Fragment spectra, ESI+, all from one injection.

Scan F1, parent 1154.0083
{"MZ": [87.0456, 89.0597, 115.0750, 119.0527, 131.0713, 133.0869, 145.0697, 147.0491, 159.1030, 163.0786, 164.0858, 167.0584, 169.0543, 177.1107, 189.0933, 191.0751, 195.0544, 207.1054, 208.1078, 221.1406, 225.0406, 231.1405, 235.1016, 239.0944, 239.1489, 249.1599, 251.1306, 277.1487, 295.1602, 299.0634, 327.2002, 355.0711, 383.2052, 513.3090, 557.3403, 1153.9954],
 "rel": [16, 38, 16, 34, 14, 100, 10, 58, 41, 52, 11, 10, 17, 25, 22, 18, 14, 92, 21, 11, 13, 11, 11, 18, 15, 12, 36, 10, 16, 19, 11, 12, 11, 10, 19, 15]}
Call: Small ions: 133.0869 C6H13O3+, 131.0713 C6H11O3+, 89.0597 C4H9O2+. Commonly read as 133.0869 (polyethylene glycol unit), 89.0597 (polyethylene glycol unit), though other structures fit. Formula: undetermined. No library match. tR 9.6 min.

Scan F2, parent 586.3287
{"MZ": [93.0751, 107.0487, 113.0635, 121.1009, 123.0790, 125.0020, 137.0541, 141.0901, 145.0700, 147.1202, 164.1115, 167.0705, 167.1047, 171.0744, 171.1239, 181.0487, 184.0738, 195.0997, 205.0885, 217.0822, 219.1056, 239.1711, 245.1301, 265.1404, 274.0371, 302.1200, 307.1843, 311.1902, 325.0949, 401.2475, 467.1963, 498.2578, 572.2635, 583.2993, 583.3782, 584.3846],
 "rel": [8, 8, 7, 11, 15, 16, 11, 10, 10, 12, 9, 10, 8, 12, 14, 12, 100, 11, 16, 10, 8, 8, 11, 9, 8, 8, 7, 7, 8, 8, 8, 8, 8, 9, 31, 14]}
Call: Small ions: 121.1009 C9H13+. Formula: undetermined. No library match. tR 3.6 min.

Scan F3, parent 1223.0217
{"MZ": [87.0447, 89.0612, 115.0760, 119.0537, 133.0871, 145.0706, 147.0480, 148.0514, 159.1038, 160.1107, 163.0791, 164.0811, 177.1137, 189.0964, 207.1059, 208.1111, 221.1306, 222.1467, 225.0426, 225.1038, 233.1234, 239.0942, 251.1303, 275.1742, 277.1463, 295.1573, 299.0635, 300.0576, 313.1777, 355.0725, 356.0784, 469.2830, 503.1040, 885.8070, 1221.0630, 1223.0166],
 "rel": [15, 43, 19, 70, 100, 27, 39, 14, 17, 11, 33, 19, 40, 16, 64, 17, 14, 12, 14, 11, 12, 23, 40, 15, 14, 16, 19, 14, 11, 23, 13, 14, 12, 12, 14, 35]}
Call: Small ions: 115.0760 C6H11O2+, 87.0447 C4H7O2+. Formula: undetermined. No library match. tR 9.8 min.

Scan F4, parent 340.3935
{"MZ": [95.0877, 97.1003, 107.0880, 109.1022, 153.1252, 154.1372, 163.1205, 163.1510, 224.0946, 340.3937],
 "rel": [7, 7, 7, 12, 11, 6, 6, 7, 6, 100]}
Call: Best ion formula, uncertain: C23H50N+. tR 7.5 min.

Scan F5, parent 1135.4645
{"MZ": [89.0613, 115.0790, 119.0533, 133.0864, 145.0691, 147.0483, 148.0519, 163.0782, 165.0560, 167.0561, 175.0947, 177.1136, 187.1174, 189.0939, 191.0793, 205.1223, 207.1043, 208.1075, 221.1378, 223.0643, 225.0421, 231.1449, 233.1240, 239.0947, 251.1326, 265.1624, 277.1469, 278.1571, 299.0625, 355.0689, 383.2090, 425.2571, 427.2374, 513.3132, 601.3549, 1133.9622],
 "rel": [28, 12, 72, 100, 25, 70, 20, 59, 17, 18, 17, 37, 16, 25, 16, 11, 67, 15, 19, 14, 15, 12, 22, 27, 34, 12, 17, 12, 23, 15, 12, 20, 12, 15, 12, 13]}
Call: Small ions: 133.0864 C6H13O3+. Commonly read as 133.0864 (polyethylene glycol unit), though other structures fit. Formula: undetermined. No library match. tR 9.7 min.

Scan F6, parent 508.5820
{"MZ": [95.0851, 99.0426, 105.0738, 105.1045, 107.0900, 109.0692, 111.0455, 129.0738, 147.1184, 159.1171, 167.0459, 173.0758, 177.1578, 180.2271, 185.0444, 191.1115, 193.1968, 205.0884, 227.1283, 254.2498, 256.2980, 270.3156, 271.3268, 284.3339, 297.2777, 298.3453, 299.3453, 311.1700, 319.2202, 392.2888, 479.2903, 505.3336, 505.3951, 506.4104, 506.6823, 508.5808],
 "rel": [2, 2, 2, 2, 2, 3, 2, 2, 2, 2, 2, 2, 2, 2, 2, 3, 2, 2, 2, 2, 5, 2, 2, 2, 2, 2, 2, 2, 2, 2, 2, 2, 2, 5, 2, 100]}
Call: Best ion formula, uncertain: C35H74N+. A better scan would help confirm this. tR 8.8 min.

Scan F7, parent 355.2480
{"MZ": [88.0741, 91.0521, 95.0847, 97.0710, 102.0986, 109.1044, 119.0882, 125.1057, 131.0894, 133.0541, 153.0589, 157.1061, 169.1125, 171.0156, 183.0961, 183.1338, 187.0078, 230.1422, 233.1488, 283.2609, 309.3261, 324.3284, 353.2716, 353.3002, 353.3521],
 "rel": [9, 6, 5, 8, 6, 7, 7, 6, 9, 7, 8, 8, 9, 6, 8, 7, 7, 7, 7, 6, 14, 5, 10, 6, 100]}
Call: Best ion formula, uncertain: C20H35O5+. Much of the strong signal is not assigned to this ion. tR 6.4 min.

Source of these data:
Organism: Homo sapiens
MS platform: maXis
Preparation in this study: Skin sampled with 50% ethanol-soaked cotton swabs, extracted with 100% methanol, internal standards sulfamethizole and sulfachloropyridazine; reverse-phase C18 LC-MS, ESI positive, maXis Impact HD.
Sample: material: hand skin swab; clinical group: transplant recipients, chronic illness; time: lab visit; extract: methanol 100%; method: reverse phase C18, ESI positive, maXis Impact HD; side: Left; treatment: immunosuppressant therapy after organ transplant
Title: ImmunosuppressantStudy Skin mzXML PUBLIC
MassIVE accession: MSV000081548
